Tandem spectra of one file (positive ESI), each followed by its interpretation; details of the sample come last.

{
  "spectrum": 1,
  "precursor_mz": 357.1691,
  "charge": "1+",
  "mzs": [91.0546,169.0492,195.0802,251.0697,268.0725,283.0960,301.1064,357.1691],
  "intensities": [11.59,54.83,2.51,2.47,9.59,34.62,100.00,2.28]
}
Likely formula C21H24O5 ([M+H]+, ion C21H25O5+). Class: Linear 1,3-diarylpropanoids. (p = 0.92). Observed at 652 s.
Peaks: m/z 91.0546 C7H7+ | m/z 169.0492 C8H9O4+ (C13H16O lost) | m/z 283.0960 C17H15O4+ (C4H10O lost) | m/z 357.1691 C21H25O5+ (precursor)
Structure candidates for C21H24O5 [M+H]+, most likely first: 0.18 2',4',6'-Trihydroxy-3'-methoxy-5'-prenyldihydrochalcone, COc1c(O)c(CC=C(C)C)c(O)c(C(=O)CCc2ccccc2)c1O | 0.82 none of these

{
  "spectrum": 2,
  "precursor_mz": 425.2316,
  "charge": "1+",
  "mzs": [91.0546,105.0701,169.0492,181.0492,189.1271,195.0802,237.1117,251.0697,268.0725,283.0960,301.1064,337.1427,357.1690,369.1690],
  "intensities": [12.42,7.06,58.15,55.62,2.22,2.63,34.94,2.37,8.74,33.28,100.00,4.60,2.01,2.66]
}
Likely formula C26H32O5 ([M+H]+, ion C26H33O5+). (p = 0.89). Observed at 653 s.
Peaks: m/z 91.0546 C7H7+ | m/z 105.0701 C8H9+ | m/z 169.0492 C8H9O4+ | m/z 181.0492 C9H9O4+ | m/z 237.1117 C13H17O4+ (C13H16O lost) | m/z 283.0960 C17H15O4+ (C9H18O lost)
Structure candidates for C26H32O5 [M+H]+, most likely first: 0.35 COC1(CC=C(C)C)C(=O)C(C(=O)CCc2ccccc2)=C(O)C(CC=C(C)C)=C1O | 0.65 none of these

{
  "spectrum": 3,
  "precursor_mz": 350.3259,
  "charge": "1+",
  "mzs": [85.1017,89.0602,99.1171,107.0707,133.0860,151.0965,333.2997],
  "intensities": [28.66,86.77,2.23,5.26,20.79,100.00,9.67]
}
Tentatively 2-[2-(2-tridecoxyethoxy)ethoxy]ethanol, CCCCCCCCCCCCCOCCOCCOCCO or a related isomer (C19H40O4, [M+NH4]+). (p = 0.57). Observed at 654 s.
Peaks: m/z 85.1017 C6H13+ | m/z 107.0707 C4H11O3+ | m/z 151.0965 C6H15O4+ (C13H29N lost) | m/z 333.2997 C19H41O4+ (NH3 lost)
Structure candidates for C19H40O4 [M+NH4]+, most likely first: 0.57 2-[2-(2-tridecoxyethoxy)ethoxy]ethanol, CCCCCCCCCCCCCOCCOCCOCCO | 0.43 none of these

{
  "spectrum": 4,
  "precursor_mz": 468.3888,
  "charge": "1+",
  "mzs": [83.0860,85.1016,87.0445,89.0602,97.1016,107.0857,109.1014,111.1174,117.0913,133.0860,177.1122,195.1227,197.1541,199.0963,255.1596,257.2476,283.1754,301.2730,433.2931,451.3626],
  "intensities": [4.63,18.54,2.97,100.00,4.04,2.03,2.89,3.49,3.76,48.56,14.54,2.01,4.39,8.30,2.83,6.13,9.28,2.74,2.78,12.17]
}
Likely formula C24H50O7 ([M+NH4]+, ion C24H54NO7+). (p = 0.80). Observed at 655 s.
Peaks: m/z 83.0860 C6H11+ | m/z 85.1016 C6H13+ | m/z 97.1016 C7H13+ | m/z 197.1541 C12H21O2+ | m/z 199.0963 C10H15O4+ | m/z 257.2476 C16H33O2+ | m/z 283.1754 C12H27O7+ (C12H27N lost) | m/z 451.3626 C24H51O7+ (NH3 lost)
Structure candidates for C24H50O7 [M+NH4]+, most likely first: 0.38 Hexaethylene glycol monododecyl ether, CCCCCCCCCCCCOCCOCCOCCOCCOCCOCCO | 0.05 CCCCCCCCCCC(C)OCCOCCOCCOCCOCCOCCO (in silico) | 0.57 none of these

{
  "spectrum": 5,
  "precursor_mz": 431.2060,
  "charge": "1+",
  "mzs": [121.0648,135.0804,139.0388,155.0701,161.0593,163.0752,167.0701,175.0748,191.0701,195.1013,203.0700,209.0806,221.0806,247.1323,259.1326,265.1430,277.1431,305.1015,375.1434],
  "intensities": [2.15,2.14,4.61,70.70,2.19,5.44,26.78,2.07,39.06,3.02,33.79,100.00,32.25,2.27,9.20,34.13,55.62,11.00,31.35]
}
Likely CCc1oc(=O)c(Cc2c(O)c(CC=C(C)C)c(O)c(C(=O)C(C)C)c2O)c(O)c1C (C24H30O7, [M+H]+). Class: Organooxygen compounds. (p = 0.74). Observed at 656 s.
Peaks: m/z 139.0388 C7H7O3+ | m/z 155.0701 C8H11O3+ (piece *c1c(O)c(C)c(CC)oc1=O) | m/z 163.0752 C10H11O2+ | m/z 167.0701 C9H11O3+ (piece *Cc1c(O)c(C)c(CC)oc1=O) | m/z 191.0701 C11H11O3+ | m/z 203.0700 C12H11O3+ | m/z 209.0806 C11H13O4+ | m/z 221.0806 C12H13O4+ | m/z 259.1326 C16H19O3+ (C8H12O4 lost) | m/z 265.1430 C15H21O4+ (piece *c1c(O)c(CC=C(C)C)c(O)c(C(=O)C(C)C)c1O) | m/z 277.1431 C16H21O4+ (piece *Cc1c(O)c(CC=C(C)C)c(O)c(C(=O)C(C)C)c1O) | m/z 305.1015 C16H17O6+ (C8H14O lost) | m/z 375.1434 C20H23O7+ (C4H8 lost)
Structure candidates for C24H30O7 [M+H]+, most likely first: 0.74 CCc1oc(=O)c(Cc2c(O)c(CC=C(C)C)c(O)c(C(=O)C(C)C)c2O)c(O)c1C | 0.26 none of these

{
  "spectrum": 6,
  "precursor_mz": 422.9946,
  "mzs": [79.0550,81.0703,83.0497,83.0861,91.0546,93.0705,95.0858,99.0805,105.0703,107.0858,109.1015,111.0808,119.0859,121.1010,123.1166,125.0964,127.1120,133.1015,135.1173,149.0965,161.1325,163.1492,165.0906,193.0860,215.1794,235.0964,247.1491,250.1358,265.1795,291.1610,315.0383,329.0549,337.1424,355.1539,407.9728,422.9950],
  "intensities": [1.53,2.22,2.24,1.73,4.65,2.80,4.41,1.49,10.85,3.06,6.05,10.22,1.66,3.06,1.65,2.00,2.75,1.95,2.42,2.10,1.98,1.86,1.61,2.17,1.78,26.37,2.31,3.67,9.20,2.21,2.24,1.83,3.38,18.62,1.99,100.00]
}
Small ions: 161.1325 C12H17+, 149.0965 C10H13O+, 135.1173 C10H15+, 127.1120 C8H15O+, 125.0964 C8H13O+, 123.1166 C9H15+, 121.1010 C9H13+, 119.0859 C9H11+, 111.0808 C7H11O+, 109.1015 C8H13+, 107.0858 C8H11+, 105.0703 C8H9+, 99.0805 C6H11O+, 95.0858 C7H11+, 91.0546 C7H7+, 83.0861 C6H11+, 83.0497 C5H7O+, 81.0703 C6H9+. Possible markers: 91.0546 (benzyl or tropylium). Formula: undetermined. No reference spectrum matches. Observed at 658 s.

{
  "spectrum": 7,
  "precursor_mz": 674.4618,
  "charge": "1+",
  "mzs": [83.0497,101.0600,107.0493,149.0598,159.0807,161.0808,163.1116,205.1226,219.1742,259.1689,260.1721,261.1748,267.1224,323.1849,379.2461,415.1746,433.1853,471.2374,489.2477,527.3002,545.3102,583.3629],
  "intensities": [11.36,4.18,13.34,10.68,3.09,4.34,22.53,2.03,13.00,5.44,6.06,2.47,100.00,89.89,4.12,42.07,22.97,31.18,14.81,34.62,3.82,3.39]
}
Likely CC(C)(C)c1cc(CCC(=O)OCC(CO)(CO)COC(=O)CCc2cc(C(C)(C)C)c(O)c(C(C)(C)C)c2)cc(C(C)(C)C)c1O (C39H60O8, [M+NH4]+). (p = 0.77). Observed at 659 s.
Peaks: m/z 83.0497 C5H7O+ | m/z 101.0600 C5H9O2+ | m/z 107.0493 C7H7O+ hydroxybenzyl | m/z 149.0598 C9H9O2+ | m/z 161.0808 C7H13O4+ | m/z 163.1116 C11H15O+ | m/z 219.1742 C15H23O+ (piece *Cc1cc(C(C)(C)C)c(O)c(C(C)(C)C)c1) | m/z 259.1689 C17H23O2+ | m/z 267.1224 C14H19O5+ | m/z 323.1849 C18H27O5+ | m/z 433.1853 C23H29O8+ | m/z 489.2477 C27H37O8+ (C12H27N lost)
Structure candidates for C39H60O8 [M+NH4]+, most likely first: 0.77 CC(C)(C)c1cc(CCC(=O)OCC(CO)(CO)COC(=O)CCc2cc(C(C)(C)C)c(O)c(C(C)(C)C)c2)cc(C(C)(C)C)c1O | 0.23 none of these

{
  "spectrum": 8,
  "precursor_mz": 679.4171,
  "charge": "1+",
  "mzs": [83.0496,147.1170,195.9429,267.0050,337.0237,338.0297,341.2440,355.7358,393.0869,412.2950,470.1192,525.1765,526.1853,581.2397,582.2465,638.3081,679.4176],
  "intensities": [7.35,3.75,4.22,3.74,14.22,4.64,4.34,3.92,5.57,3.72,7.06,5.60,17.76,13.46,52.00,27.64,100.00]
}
Ion formula C39H60NaO8+; adduct and structure open. This ion alone may not settle the call. Observed at 659 s.

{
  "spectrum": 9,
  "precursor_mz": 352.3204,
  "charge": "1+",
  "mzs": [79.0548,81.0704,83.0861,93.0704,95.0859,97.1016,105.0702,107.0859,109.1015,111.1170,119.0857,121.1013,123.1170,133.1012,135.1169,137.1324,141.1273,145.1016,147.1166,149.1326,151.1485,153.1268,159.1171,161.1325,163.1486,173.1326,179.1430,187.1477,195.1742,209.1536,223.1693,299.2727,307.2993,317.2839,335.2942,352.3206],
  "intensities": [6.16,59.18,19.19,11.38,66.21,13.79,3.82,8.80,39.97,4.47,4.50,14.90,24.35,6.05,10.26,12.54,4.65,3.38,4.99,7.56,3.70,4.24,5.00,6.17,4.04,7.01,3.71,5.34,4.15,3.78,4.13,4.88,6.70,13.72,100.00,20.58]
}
A weak lead: FA 22:3, C22H38O2, [M+NH4]+. (p = 0.55). Observed at 660 s.
Peaks: m/z 79.0548 C6H7+ | m/z 81.0704 C6H9+ | m/z 83.0861 C6H11+ | m/z 93.0704 C7H9+ | m/z 95.0859 C7H11+ | m/z 97.1016 C7H13+ | m/z 107.0859 C8H11+ | m/z 109.1015 C8H13+ | m/z 111.1170 C8H15+ | m/z 119.0857 C9H11+ | m/z 121.1013 C9H13+ | m/z 123.1170 C9H15+ | m/z 135.1169 C10H15+ | m/z 137.1324 C10H17+ | m/z 141.1273 C9H17O+ | m/z 147.1166 C11H15+ | m/z 149.1326 C11H17+ | m/z 153.1268 C10H17O+ (C12H25NO lost) | m/z 159.1171 C12H15+ (C10H27NO2 lost) | m/z 161.1325 C12H17+ (C10H25NO2 lost) | m/z 163.1486 C12H19+ (C10H23NO2 lost) | m/z 173.1326 C13H17+ (C9H25NO2 lost) | m/z 187.1477 C14H19+ (C8H23NO2 lost) | m/z 195.1742 C13H23O+ (C9H19NO lost) | m/z 223.1693 C14H23O2+ (C8H19N lost) | m/z 307.2993 C21H39O+ (CH3NO lost) | m/z 317.2839 C22H37O+ (H2O + NH3 lost) | m/z 335.2942 C22H39O2+ (NH3 lost) | m/z 352.3206 C22H42NO2+ (precursor)

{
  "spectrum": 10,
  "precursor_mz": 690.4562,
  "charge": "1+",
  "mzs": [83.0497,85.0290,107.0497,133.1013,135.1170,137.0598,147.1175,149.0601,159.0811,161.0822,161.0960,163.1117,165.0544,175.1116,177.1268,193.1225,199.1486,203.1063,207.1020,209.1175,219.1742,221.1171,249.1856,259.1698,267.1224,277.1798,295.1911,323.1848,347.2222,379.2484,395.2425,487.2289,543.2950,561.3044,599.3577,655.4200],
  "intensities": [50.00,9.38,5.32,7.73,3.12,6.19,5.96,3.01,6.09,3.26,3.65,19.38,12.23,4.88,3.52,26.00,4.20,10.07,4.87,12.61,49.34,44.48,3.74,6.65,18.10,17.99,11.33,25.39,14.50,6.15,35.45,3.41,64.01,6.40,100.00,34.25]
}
Likely formula C39H60O9 ([M+NH4]+, ion C39H64NO9+). (p = 0.71). Observed at 661 s.
Peaks: m/z 83.0497 C5H7O+ | m/z 85.0290 C4H5O2+ | m/z 107.0497 C7H7O+ | m/z 137.0598 C8H9O2+ | m/z 147.1175 C11H15+ | m/z 159.0811 C11H11O+ | m/z 163.1117 C11H15O+ | m/z 165.0544 C9H9O3+ | m/z 175.1116 C12H15O+ | m/z 193.1225 C12H17O2+ | m/z 199.1486 C15H19+ | m/z 203.1063 C13H15O2+ | m/z 207.1020 C12H15O3+ | m/z 209.1175 C12H17O3+ | m/z 219.1742 C15H23O+ | m/z 221.1171 C13H17O3+ | m/z 259.1698 C17H23O2+ | m/z 267.1224 C14H19O5+ | m/z 277.1798 C17H25O3+ | m/z 295.1911 C17H27O4+ | m/z 323.1848 C18H27O5+ | m/z 347.2222 C21H31O4+ | m/z 379.2484 C22H35O5+ | m/z 395.2425 C22H35O6+ | m/z 655.4200 C39H59O8+ (H2O + NH3 lost)

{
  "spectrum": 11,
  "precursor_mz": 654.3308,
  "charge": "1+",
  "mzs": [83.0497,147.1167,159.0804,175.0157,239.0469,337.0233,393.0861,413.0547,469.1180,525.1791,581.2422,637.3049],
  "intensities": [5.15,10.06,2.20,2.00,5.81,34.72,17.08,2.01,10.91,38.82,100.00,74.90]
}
[M+NH4]+ of C33H50O8P2; best candidate, uncertain: CC(C)(C)c1ccc(OP2(=O)OCC3(CO2)COP(=O)(Oc2ccc(C(C)(C)C)cc2C(C)(C)C)OC3)c(C(C)(C)C)c1. (p = 0.66). Observed at 661 s.
Peaks: m/z 83.0497 C5H7O+ | m/z 147.1167 C11H15+ | m/z 239.0469 C11H12O4P+ | m/z 337.0233 C11H15O8P2+ | m/z 393.0861 C15H23O8P2+ | m/z 469.1180 C21H27O8P2+ (C12H27N lost) | m/z 581.2422 C29H43O8P2+ (C4H11N lost) | m/z 637.3049 C33H51O8P2+ (NH3 lost)
Structure candidates for C33H50O8P2 [M+NH4]+, most likely first: 0.66 CC(C)(C)c1ccc(OP2(=O)OCC3(CO2)COP(=O)(Oc2ccc(C(C)(C)C)cc2C(C)(C)C)OC3)c(C(C)(C)C)c1 | 0.34 none of these

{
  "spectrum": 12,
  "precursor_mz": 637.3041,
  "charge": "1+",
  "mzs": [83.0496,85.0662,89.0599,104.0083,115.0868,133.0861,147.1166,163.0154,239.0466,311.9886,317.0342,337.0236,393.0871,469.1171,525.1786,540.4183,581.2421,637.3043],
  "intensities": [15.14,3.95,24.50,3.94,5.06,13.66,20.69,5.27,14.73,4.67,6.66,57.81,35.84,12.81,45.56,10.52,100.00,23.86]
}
[M+H]+ of C33H50O8P2; best candidate, uncertain: CC(C)(C)c1ccc(OP2(=O)OCC3(CO2)COP(=O)(Oc2ccc(C(C)(C)C)cc2C(C)(C)C)OC3)c(C(C)(C)C)c1. (p = 0.63). Observed at 661 s.
Peaks: m/z 83.0496 C5H7O+ | m/z 147.1166 C11H15+ | m/z 163.0154 C5H8O4P+ | m/z 239.0466 C11H12O4P+ | m/z 317.0342 C12H15O6P2+ | m/z 337.0236 C11H15O8P2+ | m/z 393.0871 C15H23O8P2+ | m/z 469.1171 C21H27O8P2+ (C12H24 lost) | m/z 581.2421 C29H43O8P2+ (C4H8 lost) | m/z 637.3043 C33H51O8P2+ (precursor)
Structure candidates for C33H50O8P2 [M+H]+, most likely first: 0.63 CC(C)(C)c1ccc(OP2(=O)OCC3(CO2)COP(=O)(Oc2ccc(C(C)(C)C)cc2C(C)(C)C)OC3)c(C(C)(C)C)c1 | 0.37 none of these

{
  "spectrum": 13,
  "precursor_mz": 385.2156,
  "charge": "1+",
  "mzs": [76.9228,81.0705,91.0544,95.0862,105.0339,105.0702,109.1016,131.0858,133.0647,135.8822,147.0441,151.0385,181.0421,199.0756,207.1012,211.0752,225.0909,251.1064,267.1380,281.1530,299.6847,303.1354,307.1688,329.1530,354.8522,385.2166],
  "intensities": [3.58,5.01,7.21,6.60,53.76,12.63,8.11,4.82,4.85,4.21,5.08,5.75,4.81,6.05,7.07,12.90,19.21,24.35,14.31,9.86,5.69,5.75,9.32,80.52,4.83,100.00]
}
Neutral losses: C4H8 to 329.1530, C6H6 to 307.1688. Small ions: 133.0647 C9H9O+, 131.0858 C10H11+, 109.1016 C8H13+, 105.0702 C8H9+, 95.0862 C7H11+, 91.0544 C7H7+, 81.0705 C6H9+. Formula: undetermined. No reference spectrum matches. Observed at 663 s.

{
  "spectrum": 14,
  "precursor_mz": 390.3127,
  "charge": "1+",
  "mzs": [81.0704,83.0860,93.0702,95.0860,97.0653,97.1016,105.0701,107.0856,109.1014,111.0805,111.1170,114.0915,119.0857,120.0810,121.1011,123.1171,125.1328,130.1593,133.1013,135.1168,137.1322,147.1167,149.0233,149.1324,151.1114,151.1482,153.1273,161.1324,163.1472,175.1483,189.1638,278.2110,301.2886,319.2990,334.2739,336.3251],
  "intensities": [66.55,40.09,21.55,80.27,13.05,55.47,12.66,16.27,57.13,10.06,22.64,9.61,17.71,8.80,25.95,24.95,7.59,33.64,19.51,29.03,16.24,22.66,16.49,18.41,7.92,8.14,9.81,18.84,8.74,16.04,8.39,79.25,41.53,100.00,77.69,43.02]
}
Small ions: 161.1324 C12H17+, 153.1273 C10H17O+, 151.1482 C11H19+, 149.1324 C11H17+, 147.1167 C11H15+, 135.1168 C10H15+, 130.1593 C8H20N+, 125.1328 C9H17+, 123.1171 C9H15+, 121.1011 C9H13+, 120.0810 C8H10N+, 119.0857 C9H11+, 114.0915 C6H12NO+, 111.1170 C8H15+, 111.0805 C7H11O+, 109.1014 C8H13+, 107.0856 C8H11+, 105.0701 C8H9+, 97.1016 C7H13+, 97.0653 C6H9O+, 95.0860 C7H11+, 93.0702 C7H9+, 83.0860 C6H11+, 81.0704 C6H9+. Formula: undetermined. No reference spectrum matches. Observed at 664 s.

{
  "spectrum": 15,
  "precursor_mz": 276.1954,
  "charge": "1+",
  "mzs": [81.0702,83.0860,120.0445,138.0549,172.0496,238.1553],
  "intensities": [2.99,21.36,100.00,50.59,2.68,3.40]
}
[M+H]+ of C17H25NO2; best candidate, uncertain: Menthyl anthranilate, CC1CCC(C(C)C)C(OC(=O)c2ccccc2N)C1. (p = 0.69). Observed at 664 s.
Peaks: m/z 83.0860 C6H11+ (C11H15NO2 lost) | m/z 120.0445 C7H6NO+ (C10H20O lost) | m/z 138.0549 C7H8NO2+ (C10H18 lost)
Structure candidates for C17H25NO2 [M+H]+, most likely first: 0.69 Menthyl anthranilate, CC1CCC(C(C)C)C(OC(=O)c2ccccc2N)C1 | 0.15 Citronellyl anthranilate, CC(C)=CCCC(C)CCOC(=O)c1ccccc1N | 0.16 none of these

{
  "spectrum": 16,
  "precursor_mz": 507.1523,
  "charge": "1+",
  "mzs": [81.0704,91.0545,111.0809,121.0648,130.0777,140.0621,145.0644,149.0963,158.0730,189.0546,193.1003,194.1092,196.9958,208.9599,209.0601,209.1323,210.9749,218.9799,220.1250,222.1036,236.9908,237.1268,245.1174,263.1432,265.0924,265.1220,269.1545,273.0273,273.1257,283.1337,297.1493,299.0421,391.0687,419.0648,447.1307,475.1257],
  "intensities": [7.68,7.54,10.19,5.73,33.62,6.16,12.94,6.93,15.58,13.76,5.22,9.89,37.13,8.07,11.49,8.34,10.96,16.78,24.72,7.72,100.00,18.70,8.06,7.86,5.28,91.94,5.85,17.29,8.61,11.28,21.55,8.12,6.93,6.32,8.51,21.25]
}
Probably not a sample metabolite as such: calcium adduct ion, CaC15H35N2O12S+. (p = 0.63). Observed at 666 s.

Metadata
Source given for the study: environmental samples
MS platform: Q Exactive
Preparation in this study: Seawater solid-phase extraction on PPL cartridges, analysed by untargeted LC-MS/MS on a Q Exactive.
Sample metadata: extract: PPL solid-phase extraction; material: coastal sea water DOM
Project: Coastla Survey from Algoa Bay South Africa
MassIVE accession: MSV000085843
